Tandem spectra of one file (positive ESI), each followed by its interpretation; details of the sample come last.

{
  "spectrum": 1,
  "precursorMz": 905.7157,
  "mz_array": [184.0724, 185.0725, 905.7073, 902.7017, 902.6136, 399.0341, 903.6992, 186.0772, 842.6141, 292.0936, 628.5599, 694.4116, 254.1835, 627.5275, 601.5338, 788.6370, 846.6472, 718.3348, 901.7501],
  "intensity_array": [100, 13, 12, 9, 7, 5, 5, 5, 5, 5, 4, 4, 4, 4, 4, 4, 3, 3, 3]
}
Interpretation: Probably PC O-46:6, C54H98NO7P, as [M+H]+. The selected precursor is its M+1 isotope peak. Elutes at 10.4 min.

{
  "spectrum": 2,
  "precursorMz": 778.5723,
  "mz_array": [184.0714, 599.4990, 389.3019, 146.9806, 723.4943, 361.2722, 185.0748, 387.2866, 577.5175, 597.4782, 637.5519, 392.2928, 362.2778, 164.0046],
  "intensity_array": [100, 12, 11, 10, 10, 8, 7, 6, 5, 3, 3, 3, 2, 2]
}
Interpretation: Likely formula C45H80NO7P ([M+H]+, ion C45H81NO7P+). Elutes at 10.3 min.
Peak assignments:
361.2722 = C23H37O3+
387.2866 = C25H39O3+
389.3019 = C25H41O3+
599.4990 = C39H67O4+

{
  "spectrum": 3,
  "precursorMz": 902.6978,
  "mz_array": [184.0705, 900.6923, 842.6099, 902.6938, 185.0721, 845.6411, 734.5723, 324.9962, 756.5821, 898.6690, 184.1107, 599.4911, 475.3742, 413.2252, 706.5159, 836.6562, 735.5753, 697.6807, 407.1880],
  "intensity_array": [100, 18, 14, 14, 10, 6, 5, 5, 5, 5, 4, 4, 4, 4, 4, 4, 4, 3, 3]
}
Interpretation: Ion formula probably C54H97NO7P+. Elutes at 10.4 min.

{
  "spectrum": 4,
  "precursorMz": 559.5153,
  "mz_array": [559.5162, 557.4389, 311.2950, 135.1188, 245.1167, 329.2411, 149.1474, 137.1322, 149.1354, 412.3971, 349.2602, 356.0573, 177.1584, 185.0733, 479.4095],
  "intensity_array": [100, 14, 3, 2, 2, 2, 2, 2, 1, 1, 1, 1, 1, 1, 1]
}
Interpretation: Ion formula probably C34H68N2NaO2+. This ion alone may not settle the call. Elutes at 10.1 min.

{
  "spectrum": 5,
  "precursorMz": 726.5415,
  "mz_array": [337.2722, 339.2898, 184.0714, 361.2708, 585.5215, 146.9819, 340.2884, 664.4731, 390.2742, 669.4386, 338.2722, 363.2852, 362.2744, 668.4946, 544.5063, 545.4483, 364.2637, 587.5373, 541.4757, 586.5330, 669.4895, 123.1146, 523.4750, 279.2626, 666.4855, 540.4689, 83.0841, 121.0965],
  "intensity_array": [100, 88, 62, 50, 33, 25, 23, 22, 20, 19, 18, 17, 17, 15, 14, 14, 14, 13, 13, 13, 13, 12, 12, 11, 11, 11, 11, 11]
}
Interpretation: Ion formula probably C41H77NO7P+. Class: Glycerophospholipids. Elutes at 10.4 min.
Peak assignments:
83.0841 = C6H11+
337.2722 = C21H37O3+
339.2898 = C24H37N+•
361.2708 = C23H37O3+
363.2852 = C23H39O3+
541.4757 = C40H61+
544.5063 = C36H66NO2+
585.5215 = C39H69O3+
587.5373 = C39H71O3+
668.4946 = C38H71NO6P+ (loss of C3H6O)

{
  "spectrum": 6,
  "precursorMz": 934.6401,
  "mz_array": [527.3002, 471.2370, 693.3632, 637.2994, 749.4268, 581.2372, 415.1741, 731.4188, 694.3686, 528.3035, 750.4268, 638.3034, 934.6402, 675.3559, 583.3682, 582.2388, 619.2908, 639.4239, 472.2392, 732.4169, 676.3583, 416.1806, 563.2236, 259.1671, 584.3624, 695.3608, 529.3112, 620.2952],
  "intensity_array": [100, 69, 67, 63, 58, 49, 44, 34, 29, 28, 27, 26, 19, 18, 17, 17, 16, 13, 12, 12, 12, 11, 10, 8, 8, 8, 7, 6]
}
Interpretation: Ion formula probably C56H88NO10+. This ion alone may not settle the call. Elutes at 10.1 min.
Peak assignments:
259.1671 = C17H23O2+
415.1741 = C23H27O7+
527.3002 = C34H41NO4+•
529.3112 = C31H45O7+
581.2372 = C32H37O10+
583.3682 = C31H53NO9+•
637.2994 = C36H45O10+
676.3583 = C40H52O9+•
732.4169 = C44H60O9+•
750.4268 = C44H62O10+•
934.6402 = C56H88NO10+ precursor

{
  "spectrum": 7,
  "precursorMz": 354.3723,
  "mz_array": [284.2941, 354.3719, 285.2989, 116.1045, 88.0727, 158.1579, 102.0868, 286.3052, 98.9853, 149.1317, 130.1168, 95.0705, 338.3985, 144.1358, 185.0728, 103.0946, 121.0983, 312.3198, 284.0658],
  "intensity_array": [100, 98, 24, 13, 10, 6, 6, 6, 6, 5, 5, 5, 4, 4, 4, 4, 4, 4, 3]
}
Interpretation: Likely formula C23H47NO ([M+H]+, ion C23H48NO+). A better scan would help confirm this. Elutes at 10.2 min.
Structure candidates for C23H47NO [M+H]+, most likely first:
amylamine-C18:0, CCCCCCCCCCCCCCCCCC(=O)NCCCCC: 0.15
N-(3-methylbutyl)octadecanamide, CCCCCCCCCCCCCCCCCC(=O)NCCC(C)C: 0.03
not listed: 0.82
Peak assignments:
149.1317 = C11H17+
284.2941 = C18H38NO+ (loss of C5H10)
354.3719 = C23H48NO+ precursor

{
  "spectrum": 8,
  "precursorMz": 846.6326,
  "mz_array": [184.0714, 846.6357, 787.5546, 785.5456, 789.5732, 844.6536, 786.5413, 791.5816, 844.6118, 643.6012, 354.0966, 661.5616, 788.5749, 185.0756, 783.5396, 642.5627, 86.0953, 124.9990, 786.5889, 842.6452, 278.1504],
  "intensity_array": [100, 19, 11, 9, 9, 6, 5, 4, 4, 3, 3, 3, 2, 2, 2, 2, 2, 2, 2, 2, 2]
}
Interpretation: A weak lead: PC O-42:7, C50H88NO7P, [M+H]+. A better scan would help confirm this. Elutes at 10.3 min.
Peak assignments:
787.5546 = C47H80O7P+ (loss of C3H9N)
789.5732 = C47H82O7P+ (loss of C3H7N)
846.6357 = C50H89NO7P+ precursor

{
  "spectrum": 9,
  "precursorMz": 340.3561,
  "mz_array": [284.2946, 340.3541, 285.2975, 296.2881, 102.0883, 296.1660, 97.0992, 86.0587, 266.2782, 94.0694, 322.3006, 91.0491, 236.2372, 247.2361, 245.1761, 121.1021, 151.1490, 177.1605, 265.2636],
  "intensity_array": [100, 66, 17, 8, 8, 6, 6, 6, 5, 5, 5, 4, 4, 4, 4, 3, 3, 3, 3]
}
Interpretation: Composition C22H46NO+; not identified further. A better scan would help confirm this. Elutes at 10.0 min.

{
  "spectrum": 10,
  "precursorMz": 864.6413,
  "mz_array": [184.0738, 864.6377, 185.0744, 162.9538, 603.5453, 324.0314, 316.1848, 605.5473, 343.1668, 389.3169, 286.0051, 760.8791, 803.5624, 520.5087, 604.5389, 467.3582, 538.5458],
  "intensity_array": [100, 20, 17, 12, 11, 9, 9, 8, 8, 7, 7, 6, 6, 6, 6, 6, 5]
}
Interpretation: Probably PC 42:5, C50H90NO8P, as [M+H]+. A better scan would help confirm this. Elutes at 10.4 min.
Peak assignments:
316.1848 = C12H31NO6P+
343.1668 = C24H23O2+
605.5473 = C39H73O4+
864.6377 = C50H91NO8P+ precursor

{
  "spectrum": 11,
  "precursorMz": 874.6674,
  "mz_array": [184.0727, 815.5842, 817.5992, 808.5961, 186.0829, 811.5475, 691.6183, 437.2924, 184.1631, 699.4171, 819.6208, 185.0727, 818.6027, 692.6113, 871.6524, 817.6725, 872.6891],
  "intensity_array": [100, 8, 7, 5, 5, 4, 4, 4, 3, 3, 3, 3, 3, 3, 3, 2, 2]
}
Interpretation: Probably PC O-44:7, C52H92NO7P, as [M+H]+. A better scan would help confirm this. Elutes at 10.5 min.
Peak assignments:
808.5961 = C50H83NO5P+ (loss of C2H10O2)

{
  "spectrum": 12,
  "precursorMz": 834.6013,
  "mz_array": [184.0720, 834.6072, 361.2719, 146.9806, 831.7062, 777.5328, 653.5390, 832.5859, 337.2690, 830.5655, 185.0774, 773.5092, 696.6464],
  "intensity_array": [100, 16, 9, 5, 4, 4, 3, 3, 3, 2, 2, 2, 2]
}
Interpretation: Probably PC 40:6, C48H84NO8P, as [M+H]+. Elutes at 10.3 min.
Peak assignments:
361.2719 = C23H37O3+

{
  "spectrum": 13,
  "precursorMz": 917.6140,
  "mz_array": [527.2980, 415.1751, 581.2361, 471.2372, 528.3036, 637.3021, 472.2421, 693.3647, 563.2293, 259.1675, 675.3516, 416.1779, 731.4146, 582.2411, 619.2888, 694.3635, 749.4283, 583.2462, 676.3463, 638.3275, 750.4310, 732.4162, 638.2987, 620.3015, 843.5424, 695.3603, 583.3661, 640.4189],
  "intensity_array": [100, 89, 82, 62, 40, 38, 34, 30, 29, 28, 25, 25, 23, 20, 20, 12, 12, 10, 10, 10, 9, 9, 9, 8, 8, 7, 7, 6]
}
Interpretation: Ion formula probably C56H85O10+. A better scan would help confirm this. Elutes at 10.1 min.

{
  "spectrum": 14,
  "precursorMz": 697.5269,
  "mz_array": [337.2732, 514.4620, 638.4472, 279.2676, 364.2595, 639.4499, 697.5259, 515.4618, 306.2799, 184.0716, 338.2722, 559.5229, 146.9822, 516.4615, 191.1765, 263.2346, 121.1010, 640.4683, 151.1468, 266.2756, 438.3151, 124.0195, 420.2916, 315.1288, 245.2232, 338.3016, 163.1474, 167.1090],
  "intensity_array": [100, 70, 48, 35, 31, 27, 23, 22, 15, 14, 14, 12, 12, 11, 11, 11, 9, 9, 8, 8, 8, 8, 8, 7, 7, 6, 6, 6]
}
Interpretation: A weak lead: SM 32:1;O2, C37H75N2O6P, [M+Na]+. A better scan would help confirm this. Elutes at 10.0 min.
Peak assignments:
121.1010 = C9H13+
146.9822 = C4H4O4P+
151.1468 = C11H19+
163.1474 = C12H19+
263.2346 = C18H31O+
279.2676 = C19H35O+
638.4472 = C34H66NNaO6P+ (loss of C3H9N)
697.5259 = C37H75N2NaO6P+ precursor

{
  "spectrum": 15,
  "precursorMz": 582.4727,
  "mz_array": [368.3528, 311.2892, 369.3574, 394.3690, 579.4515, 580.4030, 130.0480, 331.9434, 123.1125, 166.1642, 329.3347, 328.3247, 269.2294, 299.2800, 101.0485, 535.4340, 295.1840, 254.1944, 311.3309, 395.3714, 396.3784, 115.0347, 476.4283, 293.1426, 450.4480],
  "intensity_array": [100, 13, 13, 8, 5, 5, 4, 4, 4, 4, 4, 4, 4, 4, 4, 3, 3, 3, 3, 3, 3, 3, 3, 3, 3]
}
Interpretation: Ion formula probably C34H64NO6+. A better scan would help confirm this. Elutes at 9.8 min.

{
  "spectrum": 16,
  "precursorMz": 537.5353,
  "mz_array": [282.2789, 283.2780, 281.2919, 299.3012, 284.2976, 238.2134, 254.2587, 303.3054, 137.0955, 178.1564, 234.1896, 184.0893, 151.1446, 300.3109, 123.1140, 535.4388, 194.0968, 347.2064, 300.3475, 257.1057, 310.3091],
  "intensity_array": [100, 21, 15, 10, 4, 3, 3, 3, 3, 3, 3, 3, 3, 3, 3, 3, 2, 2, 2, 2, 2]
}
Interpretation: Composition C34H69N2O2+; not identified further. A better scan would help confirm this. Elutes at 10.0 min.

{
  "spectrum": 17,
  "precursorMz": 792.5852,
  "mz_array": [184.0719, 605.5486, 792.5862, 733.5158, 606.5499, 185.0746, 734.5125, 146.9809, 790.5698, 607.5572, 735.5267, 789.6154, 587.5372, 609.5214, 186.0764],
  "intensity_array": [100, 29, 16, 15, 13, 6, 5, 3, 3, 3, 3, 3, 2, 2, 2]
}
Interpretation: Composition C46H83NO7P+; not identified further. A better scan would help confirm this. Elutes at 9.8 min.
Peak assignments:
733.5158 = C43H74O7P+ (loss of C3H9N)
792.5862 = C46H83NO7P+ precursor

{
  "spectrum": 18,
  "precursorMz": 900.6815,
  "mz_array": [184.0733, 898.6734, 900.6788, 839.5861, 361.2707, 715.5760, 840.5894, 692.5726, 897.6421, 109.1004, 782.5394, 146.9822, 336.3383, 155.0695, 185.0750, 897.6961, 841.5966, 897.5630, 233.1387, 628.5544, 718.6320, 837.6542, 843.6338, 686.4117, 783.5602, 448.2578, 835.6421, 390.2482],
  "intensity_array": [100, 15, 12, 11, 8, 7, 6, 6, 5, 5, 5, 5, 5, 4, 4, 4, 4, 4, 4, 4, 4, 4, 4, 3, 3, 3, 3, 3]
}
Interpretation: Ion formula probably C54H95NO7P+. A better scan would help confirm this. Elutes at 10.0 min.

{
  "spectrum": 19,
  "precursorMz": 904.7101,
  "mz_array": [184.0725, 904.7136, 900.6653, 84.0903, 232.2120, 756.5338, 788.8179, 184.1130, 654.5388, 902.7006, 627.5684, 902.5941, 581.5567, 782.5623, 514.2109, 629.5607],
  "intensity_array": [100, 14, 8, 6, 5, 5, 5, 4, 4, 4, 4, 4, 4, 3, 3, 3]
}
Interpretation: Probably PC O-46:6, C54H98NO7P, as [M+H]+. Elutes at 10.2 min.
Peak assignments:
627.5684 = C42H75O3+
904.7136 = C54H99NO7P+ precursor

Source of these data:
Organism or sample type: Homo sapiens
Mass spectrometer: maXis
Material: sputum
Clinical group: cystic fibrosis
Extract: ethyl acetate and methanol
Method: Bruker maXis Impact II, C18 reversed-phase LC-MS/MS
Project: Longitudinal CF Sputum Samples
Tags: Cystic Fibrosis
Accession: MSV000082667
